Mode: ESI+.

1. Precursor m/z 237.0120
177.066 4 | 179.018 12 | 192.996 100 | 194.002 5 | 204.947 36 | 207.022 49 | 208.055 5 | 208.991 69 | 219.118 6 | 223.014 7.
Reads as inorganic or metal-containing ion. This scan alone may not settle the call. Estimated probability 0.78. Retention time: 724 s.

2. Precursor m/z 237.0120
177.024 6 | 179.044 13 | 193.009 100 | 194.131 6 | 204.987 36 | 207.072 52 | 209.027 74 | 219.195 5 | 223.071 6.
Reads as inorganic or metal-containing ion. This scan alone may not settle the call. Estimated probability 0.78. Retention time: 725 s.

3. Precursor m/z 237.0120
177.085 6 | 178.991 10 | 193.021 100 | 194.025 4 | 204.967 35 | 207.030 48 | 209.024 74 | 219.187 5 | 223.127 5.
Reads as inorganic or metal-containing ion. This scan alone may not settle the call. Estimated probability 0.76. Retention time: 726 s.

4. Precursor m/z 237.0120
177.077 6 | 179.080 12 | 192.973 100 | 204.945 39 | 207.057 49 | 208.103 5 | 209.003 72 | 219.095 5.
Reads as inorganic or metal-containing ion. This scan alone may not settle the call. Estimated probability 0.78. Retention time: 728 s.

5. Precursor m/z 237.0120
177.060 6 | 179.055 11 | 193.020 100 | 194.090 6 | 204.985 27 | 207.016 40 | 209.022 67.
Reads as inorganic or metal-containing ion. This scan alone may not settle the call. Estimated probability 0.78. Retention time: 730 s.

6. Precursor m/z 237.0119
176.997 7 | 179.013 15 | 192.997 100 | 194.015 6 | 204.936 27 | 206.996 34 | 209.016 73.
Reads as inorganic or metal-containing ion. This scan alone may not settle the call. Estimated probability 0.78. Retention time: 738 s.

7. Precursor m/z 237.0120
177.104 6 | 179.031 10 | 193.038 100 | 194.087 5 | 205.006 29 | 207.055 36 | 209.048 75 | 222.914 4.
Reads as inorganic or metal-containing ion. This scan alone may not settle the call. Estimated probability 0.77. Retention time: 739 s.

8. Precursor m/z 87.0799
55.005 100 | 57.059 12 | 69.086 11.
Best ion formula, uncertain: C5H11O+. This scan alone may not settle the call. Some main peaks are unassigned, so the spectrum may be mixed. Retention time: 743 s.

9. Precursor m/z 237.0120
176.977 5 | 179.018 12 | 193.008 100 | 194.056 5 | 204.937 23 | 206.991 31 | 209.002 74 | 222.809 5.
Reads as inorganic or metal-containing ion. This scan alone may not settle the call. Estimated probability 0.78. Retention time: 750 s.

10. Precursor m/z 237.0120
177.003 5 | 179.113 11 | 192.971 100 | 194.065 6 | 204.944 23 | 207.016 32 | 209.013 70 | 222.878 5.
Reads as inorganic or metal-containing ion. This scan alone may not settle the call. Estimated probability 0.77. Retention time: 751 s.

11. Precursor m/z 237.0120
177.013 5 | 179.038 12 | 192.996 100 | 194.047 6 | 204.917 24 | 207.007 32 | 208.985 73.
Reads as inorganic or metal-containing ion. This scan alone may not settle the call. Estimated probability 0.77. Retention time: 752 s.

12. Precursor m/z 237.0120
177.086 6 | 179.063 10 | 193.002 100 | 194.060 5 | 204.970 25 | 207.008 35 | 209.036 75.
Reads as inorganic or metal-containing ion. This scan alone may not settle the call. Estimated probability 0.78. Retention time: 753 s.

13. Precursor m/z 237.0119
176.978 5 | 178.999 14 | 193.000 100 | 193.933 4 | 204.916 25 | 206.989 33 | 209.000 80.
Reads as inorganic or metal-containing ion. This scan alone may not settle the call. Estimated probability 0.78. Retention time: 754 s.

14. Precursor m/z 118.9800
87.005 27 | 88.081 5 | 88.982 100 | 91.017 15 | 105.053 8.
Reads as inorganic or metal-containing ion. This scan alone may not settle the call. Estimated probability 0.78. Retention time: 755 s.

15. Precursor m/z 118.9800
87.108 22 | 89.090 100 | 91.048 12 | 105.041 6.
Reads as inorganic or metal-containing ion. This scan alone may not settle the call. Estimated probability 0.78. Retention time: 756 s.

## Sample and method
Species: Homo sapiens
MS platform: LTQ Orbitrap Velos (Thermo Scientific)
Preparation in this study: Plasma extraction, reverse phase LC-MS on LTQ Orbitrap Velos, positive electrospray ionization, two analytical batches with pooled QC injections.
Material: maternal plasma
Dataset: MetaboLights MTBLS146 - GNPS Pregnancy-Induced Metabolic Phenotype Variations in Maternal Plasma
